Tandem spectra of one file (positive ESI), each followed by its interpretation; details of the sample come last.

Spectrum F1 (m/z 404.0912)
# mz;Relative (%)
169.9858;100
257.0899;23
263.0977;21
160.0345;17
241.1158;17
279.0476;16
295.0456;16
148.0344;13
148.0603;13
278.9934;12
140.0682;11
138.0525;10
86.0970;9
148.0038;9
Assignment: Low-mass fragments fit 86.0970 C5H12N+. Retention 0.8 min.

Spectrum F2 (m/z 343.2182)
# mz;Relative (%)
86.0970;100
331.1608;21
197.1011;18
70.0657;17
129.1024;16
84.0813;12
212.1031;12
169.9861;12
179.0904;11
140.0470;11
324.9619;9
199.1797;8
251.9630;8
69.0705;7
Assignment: Low-mass fragments fit 129.1024 C6H13N2O+, 86.0970 C5H12N+, 84.0813 C5H10N+, 70.0657 C4H8N+, 69.0705 C5H9+. Possible markers: 86.0970 (leucine or isoleucine immonium), 70.0657 (proline immonium). Retention 0.9 min.

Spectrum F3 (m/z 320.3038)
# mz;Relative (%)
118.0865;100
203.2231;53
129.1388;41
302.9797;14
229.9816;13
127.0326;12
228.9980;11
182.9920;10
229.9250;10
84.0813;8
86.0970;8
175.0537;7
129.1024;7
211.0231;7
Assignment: Low-mass fragments fit 129.1388 C7H17N2+, 118.0865 C5H12NO2+, 86.0970 C5H12N+, 84.0813 C5H10N+. Retention 0.9 min.

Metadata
Species: Bathymodiolus gladius
Acquired on: Q Exactive
Preparation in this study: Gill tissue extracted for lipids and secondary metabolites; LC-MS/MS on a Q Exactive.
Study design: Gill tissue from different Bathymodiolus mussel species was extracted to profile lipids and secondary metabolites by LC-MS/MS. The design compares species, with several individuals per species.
Material: gill tissue
Data set: Bathymodiolus comp
